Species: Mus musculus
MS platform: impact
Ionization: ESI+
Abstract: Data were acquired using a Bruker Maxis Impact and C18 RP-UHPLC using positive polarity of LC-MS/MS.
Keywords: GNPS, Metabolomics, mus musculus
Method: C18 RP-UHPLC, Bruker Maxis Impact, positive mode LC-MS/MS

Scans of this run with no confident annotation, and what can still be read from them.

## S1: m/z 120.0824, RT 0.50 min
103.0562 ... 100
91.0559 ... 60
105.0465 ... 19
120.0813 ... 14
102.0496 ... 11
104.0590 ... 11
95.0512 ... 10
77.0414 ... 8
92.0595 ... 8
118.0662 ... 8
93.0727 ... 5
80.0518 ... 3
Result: Precursor loses NH3 to 103.0562. Fragments with one fitting formula: 118.0662 C8H8N+. No formula scored well. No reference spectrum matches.

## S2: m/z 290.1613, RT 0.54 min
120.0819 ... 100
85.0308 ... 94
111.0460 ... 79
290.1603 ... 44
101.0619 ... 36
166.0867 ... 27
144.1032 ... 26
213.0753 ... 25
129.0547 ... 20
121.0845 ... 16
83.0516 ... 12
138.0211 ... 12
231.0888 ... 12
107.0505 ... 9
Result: The ion is C13H24NO6+. This scan alone may not settle the call. Much of the strong signal is not assigned to this ion.

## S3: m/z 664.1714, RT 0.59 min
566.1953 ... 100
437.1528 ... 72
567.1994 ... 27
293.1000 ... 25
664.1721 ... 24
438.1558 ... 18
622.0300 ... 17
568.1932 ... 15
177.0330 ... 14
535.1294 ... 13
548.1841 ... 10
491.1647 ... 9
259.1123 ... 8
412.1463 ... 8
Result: Precursor loses H3PO4 to 566.1953, C5H7NO3 to 535.1294. No formula scored well. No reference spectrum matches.

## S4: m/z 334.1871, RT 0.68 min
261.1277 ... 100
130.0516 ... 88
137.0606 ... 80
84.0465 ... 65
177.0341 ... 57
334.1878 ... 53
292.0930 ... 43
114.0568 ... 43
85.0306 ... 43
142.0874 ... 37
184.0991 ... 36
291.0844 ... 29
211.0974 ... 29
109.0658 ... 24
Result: The ion is C15H28NO7+. This scan alone may not settle the call. Much of the strong signal is not assigned to this ion.

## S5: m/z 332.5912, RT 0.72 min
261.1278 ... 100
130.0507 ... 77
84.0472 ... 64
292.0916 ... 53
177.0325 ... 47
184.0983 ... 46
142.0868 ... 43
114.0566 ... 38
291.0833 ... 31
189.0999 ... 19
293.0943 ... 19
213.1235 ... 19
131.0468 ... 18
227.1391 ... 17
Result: Fragments with one fitting formula: 130.0507 C5H8NO3+, 114.0566 C5H8NO2+. No formula scored well. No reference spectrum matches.

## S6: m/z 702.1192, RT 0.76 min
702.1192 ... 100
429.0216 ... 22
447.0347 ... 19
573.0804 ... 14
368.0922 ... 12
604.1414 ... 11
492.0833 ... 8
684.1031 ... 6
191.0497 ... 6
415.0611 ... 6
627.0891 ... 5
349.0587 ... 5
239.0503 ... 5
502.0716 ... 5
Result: Precursor loses C2H5NO2 to 627.0891, H3PO4 to 604.1414, C5H7NO3 to 573.0804. No formula scored well. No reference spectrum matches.

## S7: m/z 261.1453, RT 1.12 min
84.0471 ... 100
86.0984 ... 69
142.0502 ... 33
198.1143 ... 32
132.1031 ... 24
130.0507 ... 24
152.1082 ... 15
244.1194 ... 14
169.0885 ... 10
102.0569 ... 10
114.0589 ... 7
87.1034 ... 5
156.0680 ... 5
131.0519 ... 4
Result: The ion is C11H21N2O5+. This scan alone may not settle the call. Much of the strong signal is not assigned to this ion.

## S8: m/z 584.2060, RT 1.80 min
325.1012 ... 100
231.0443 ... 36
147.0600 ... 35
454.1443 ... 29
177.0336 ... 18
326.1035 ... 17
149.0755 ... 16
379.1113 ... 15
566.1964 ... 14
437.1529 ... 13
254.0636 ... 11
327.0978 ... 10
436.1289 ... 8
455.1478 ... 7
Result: Ion formula probably C21H38N5O10S2+.
Peaks:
- 147.0600 C5H11N2OS+
- 149.0755 C5H13N2OS+
- 566.1964 C21H36N5O9S2+ loss of H2O

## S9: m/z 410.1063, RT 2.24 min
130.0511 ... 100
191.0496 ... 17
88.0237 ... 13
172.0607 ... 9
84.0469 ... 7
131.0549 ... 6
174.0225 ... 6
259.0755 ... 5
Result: Ion formula probably C14H24N3O7S2+. Class: Carboxylic acids and derivatives.
Structure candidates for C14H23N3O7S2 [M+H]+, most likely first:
- CSCSCC(NC(=O)CCC(NC(C)=O)C(=O)O)C(=O)NCC(=O)O (in silico) 12%
- none of these 88%
Peaks:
- 130.0511 C5H8NO3+
- 172.0607 C7H10NO4+
- 174.0225 C6H8NO3S+
- 259.0755 C10H15N2O4S+

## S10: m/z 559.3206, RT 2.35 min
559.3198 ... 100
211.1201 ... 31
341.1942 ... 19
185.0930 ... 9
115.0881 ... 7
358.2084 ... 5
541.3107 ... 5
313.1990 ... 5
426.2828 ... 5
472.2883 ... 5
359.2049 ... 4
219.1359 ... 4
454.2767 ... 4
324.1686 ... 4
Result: C23H43N8O8+; most likely C23H42N8O8 as [M+H]+. No structure assigned.
Peaks:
- 115.0881 C5H11N2O+
- 185.0930 C8H13N2O3+
- 359.2049 C14H27N6O5+
- 472.2883 C20H38N7O6+ loss of C3H5NO2
- 541.3107 C23H41N8O7+ loss of H2O
- 559.3198 C23H43N8O8+ (precursor)

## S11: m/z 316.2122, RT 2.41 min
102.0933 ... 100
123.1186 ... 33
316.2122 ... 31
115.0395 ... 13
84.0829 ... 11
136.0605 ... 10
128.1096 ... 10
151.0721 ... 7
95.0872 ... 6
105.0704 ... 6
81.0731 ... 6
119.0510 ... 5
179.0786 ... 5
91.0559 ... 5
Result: The ion is C16H30NO5+. This scan alone may not settle the call. Much of the strong signal is not assigned to this ion.

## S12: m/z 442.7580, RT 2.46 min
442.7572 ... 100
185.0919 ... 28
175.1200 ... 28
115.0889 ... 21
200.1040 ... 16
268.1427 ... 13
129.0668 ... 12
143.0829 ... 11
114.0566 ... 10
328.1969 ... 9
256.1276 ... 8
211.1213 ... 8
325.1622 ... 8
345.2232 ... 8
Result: Fragments with one fitting formula: 114.0566 C5H8NO2+. No formula scored well. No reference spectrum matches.

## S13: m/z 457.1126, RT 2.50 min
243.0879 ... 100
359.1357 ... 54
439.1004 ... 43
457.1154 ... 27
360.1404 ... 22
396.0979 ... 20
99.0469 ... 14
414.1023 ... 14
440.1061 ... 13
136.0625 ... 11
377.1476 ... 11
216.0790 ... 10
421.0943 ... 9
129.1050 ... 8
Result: Likely flavin mononucleotide, Cc1cc2nc3c(O)nc(=O)nc-3n(CC(O)C(O)C(O)COP(=O)(O)O)c2cc1C (C17H21N4O9P, [M+H]+). Class: Pteridines and derivatives.
Structure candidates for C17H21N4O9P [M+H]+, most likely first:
- flavin mononucleotide, Cc1cc2nc3c(O)nc(=O)nc-3n(CC(O)C(O)C(O)COP(=O)(O)O)c2cc1C 84%
- Cc1cc2nc3c(=O)[nH]c(=O)nc-3n(CC(O)C(OP(=O)(O)O)C(O)CO)c2cc1C 3%
- none of these 13%
Peaks:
- 359.1357 C17H19N4O5+ (*CC(O)C(O)C(O)Cn1c2nc(=O)nc(O)c-2nc2cc(C)c(C)cc21)
- 377.1476 C17H21N4O6+ loss of HPO3
- 396.0979 C16H19N3O7P+ loss of CH3NO2
- 421.0943 C17H18N4O7P+ loss of 2 H2O
- 457.1154 C17H22N4O9P+ (precursor)

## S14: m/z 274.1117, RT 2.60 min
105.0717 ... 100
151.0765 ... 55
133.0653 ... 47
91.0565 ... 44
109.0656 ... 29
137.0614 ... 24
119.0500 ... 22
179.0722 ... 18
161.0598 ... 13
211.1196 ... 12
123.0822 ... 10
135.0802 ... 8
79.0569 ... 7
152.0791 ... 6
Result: Ion formula probably C12H20NO4S+.
Peaks:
- 109.0656 C7H9O+
- 119.0500 C8H7O+
- 123.0822 C8H11O+
- 133.0653 C9H9O+
- 137.0614 C8H9O2+
- 151.0765 C9H11O2+
- 161.0598 C10H9O2+
- 179.0722 C10H11O3+ loss of C2H9NOS

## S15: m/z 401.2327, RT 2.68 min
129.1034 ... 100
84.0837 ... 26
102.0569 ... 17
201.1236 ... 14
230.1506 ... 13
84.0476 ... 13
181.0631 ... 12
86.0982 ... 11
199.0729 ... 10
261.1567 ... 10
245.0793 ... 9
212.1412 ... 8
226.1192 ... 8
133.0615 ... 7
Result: Fragments with one fitting formula: 129.1034 C6H13N2O+. No formula scored well. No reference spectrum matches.

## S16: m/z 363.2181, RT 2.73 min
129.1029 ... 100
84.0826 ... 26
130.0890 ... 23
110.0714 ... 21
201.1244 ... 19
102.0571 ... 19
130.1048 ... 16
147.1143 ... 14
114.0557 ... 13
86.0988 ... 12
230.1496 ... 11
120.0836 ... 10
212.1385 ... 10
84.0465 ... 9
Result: Fragments with one fitting formula: 114.0557 C5H8NO2+, 110.0714 C5H8N3+. Often a marker: 110.0714 (histidine immonium); isomers are possible. No formula scored well. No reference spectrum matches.

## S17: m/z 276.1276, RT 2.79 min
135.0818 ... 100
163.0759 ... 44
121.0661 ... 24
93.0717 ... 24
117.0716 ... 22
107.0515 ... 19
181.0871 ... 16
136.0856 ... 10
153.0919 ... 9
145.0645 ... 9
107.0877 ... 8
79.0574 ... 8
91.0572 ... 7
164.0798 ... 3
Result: Ion formula probably C12H22NO4S+.
Peaks:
- 91.0572 C4H11S+
- 117.0716 C9H9+
- 121.0661 C8H9O+
- 135.0818 C9H11O+
- 153.0919 C9H13O2+
- 163.0759 C10H11O2+
- 181.0871 C10H13O3+ loss of C2H9NOS

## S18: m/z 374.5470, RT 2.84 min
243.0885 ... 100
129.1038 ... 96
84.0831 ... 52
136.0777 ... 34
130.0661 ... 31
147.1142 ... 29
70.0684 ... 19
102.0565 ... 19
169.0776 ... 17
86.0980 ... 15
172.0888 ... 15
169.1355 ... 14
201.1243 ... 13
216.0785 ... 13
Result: Fragments with one fitting formula: 169.1355 C9H17N2O+, 130.0661 C9H8N+, 129.1038 C6H13N2O+, 102.0565 C4H8NO2+. Often a marker: 130.0661 (indole methylene); isomers are possible. No formula scored well. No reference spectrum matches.

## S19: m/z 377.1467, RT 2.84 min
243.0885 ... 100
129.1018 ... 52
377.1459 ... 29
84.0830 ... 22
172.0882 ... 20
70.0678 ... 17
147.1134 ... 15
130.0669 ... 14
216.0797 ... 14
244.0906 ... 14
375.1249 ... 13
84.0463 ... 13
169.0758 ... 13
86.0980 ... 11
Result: Tentatively Riboflavin, Cc1cc2nc3c(=O)[nH]c(=O)nc-3n(CC(O)C(O)C(O)CO)c2cc1C (C17H20N4O6, [M+H]+). Class: Pteridines and derivatives.
Structure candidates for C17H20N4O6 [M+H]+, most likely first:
- Riboflavin, Cc1cc2nc3c(=O)[nH]c(=O)nc-3n(CC(O)C(O)C(O)CO)c2cc1C 59%
- Cc1cc2nc(-c3nnco3)c(=O)n(CC(O)C(O)C(O)CO)c2cc1C 9%
- Cc1cc2nc3[nH]c(=O)n(CC(O)C(O)C(O)CO)c(=O)c3nc2cc1C 9%
- Cc1cccc2c1nc1c(=O)n(C)c(=O)nc-1n2CC(O)C(O)C(O)CO 7%
- none of these 16%
Peaks:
- 130.0669 C9H8N+
- 147.1134 C6H15N2O2+
- 172.0882 C10H10N3+
- 216.0797 C13H12O3+•
- 377.1459 C17H21N4O6+ (precursor)

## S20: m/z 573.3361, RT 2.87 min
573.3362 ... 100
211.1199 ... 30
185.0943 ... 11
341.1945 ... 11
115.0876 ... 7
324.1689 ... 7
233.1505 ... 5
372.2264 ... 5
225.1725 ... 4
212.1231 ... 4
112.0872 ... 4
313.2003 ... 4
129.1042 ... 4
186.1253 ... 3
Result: C24H45N8O8+; most likely C24H44N8O8 as [M+H]+. No structure assigned.
Peaks:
- 112.0872 C5H10N3+
- 115.0876 C5H11N2O+
- 185.0943 C8H13N2O3+
- 186.1253 C8H16N3O2+
- 225.1725 C11H21N4O+
- 233.1505 C10H21N2O4+
- 372.2264 C16H30N5O5+
- 573.3362 C24H45N8O8+ (precursor)

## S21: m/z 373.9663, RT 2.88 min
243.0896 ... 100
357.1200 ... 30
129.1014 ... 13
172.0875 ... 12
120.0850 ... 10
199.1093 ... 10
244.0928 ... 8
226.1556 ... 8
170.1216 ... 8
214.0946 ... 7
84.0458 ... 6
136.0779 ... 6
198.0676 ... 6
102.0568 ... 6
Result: Fragments with one fitting formula: 172.0875 C10H10N3+, 84.0458 C4H6NO+. No formula scored well. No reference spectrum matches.

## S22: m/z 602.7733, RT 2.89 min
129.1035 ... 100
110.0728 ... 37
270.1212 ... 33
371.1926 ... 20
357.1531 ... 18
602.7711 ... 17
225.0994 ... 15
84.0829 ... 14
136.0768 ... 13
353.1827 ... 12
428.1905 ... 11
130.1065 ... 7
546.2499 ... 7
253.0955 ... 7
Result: Fragments with one fitting formula: 136.0768 C8H10NO+, 129.1035 C6H13N2O+. No formula scored well. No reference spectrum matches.

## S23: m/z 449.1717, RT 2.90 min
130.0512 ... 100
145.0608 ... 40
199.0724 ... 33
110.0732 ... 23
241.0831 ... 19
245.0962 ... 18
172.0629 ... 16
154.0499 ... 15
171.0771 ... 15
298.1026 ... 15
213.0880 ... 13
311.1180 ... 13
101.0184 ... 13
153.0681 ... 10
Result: Fragments with one fitting formula: 171.0771 C7H11N2O3+, 145.0608 C5H9N2O3+, 130.0512 C5H8NO3+. No formula scored well. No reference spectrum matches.

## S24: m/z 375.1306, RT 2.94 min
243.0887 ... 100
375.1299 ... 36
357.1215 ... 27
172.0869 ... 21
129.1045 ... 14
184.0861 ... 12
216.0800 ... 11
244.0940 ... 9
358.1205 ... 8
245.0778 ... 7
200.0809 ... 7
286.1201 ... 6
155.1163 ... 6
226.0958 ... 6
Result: C17H19N4O6+; most likely C17H18N4O6 as [M+H]+. No structure assigned.
Structure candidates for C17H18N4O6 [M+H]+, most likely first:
- Vitamin B2 aldehyde, Cc1cc2nc3c(=O)[nH]c(=O)nc-3n(CC(O)C(O)C(O)C=O)c2cc1C 17%
- 1-(a-ribofuranosyl)-lumichrome, Cc1cc2nc3c(=O)[nH]c(=O)n(C4OC(CO)C(O)C4O)c3nc2cc1C 6%
- Cc1cc2nc3c(=O)[nH]c(=O)nc-3n(CC3OC(O)C(O)C3O)c2cc1C 4%
- none of these 73%
Peaks:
- 172.0869 C10H10N3+
- 184.0861 C8H12N2O3+•
- 216.0800 C13H12O3+•
- 243.0887 C12H11N4O2+
- 245.0778 C9H13N2O6+
- 286.1201 C15H16N3O3+ loss of C2H3NO3
- 357.1215 C17H17N4O5+ loss of H2O
- 375.1299 C17H19N4O6+ (precursor)

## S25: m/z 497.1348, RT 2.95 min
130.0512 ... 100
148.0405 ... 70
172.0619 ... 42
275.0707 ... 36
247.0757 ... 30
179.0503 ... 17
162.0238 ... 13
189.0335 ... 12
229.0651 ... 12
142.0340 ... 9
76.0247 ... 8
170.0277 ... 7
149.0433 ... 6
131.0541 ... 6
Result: C20H25N4O9S+; most likely C20H24N4O9S as [M+H]+. No structure assigned. Class: Carboxylic acids and derivatives.
Structure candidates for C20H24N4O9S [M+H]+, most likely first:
- CC(=O)NC(CCC(=O)NC(CSC(=O)c1ccccc1NC=O)C(=O)NCC(=O)O)C(=O)O (in silico) 10%
- none of these 90%
Peaks:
- 130.0512 C5H8NO3+
- 142.0340 C6H8NOS+
- 148.0405 C8H6NO2+
- 162.0238 C5H8NO3S+
- 170.0277 C7H8NO2S+
- 172.0619 C7H10NO4+

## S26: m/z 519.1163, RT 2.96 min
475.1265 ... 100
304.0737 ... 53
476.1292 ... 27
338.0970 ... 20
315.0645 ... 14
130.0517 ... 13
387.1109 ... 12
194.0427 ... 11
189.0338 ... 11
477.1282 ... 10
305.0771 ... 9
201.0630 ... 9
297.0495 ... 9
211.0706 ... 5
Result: C20H24N4NaO9S+; most likely C20H24N4O9S as [M+Na]+. No structure assigned. Class: Carboxylic acids and derivatives. Another ion of the same compound would help confirm this.
Peaks:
- 130.0517 C6H7N2Na+•
- 201.0630 C6H9N4O4+
- 211.0706 C7H12N2NaO4+
- 475.1265 C19H24N4NaO7S+ loss of CO2

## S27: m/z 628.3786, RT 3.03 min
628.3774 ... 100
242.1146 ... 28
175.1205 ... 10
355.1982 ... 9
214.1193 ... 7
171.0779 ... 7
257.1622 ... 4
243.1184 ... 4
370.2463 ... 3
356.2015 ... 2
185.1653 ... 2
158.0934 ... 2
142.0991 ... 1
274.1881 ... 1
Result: C27H50N9O8+; most likely C27H49N9O8 as [M+H]+. No structure assigned. Class: Carboxylic acids and derivatives.
Peaks:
- 142.0991 C6H12N3O+
- 158.0934 C6H12N3O2+
- 171.0779 C7H11N2O3+
- 175.1205 C6H15N4O2+
- 185.1653 C10H21N2O+
- 214.1193 C9H16N3O3+
- 242.1146 C10H16N3O4+
- 257.1622 C11H21N4O3+
- 274.1881 C11H24N5O3+
- 628.3774 C27H50N9O8+ (precursor)

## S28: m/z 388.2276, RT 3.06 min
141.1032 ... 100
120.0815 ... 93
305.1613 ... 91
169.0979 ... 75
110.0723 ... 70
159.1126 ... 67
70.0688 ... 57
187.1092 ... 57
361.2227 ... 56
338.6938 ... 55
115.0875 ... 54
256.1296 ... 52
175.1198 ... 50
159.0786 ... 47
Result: Fragments with one fitting formula: 120.0815 C8H10N+, 115.0875 C5H11N2O+. Often a marker: 120.0815 (phenylalanine immonium); isomers are possible. No formula scored well. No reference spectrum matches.

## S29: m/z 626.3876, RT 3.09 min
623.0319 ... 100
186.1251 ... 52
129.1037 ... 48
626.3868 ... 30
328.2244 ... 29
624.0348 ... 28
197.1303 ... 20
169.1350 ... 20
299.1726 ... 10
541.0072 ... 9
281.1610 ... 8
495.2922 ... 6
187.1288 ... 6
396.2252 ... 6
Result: C29H52N7O8+; most likely C29H51N7O8 as [M+H]+. No structure assigned.
Peaks:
- 129.1037 C6H13N2O+
- 169.1350 C9H17N2O+
- 186.1251 C8H16N3O2+
- 197.1303 C10H17N2O2+
- 396.2252 C18H30N5O5+
- 626.3868 C29H52N7O8+ (precursor)
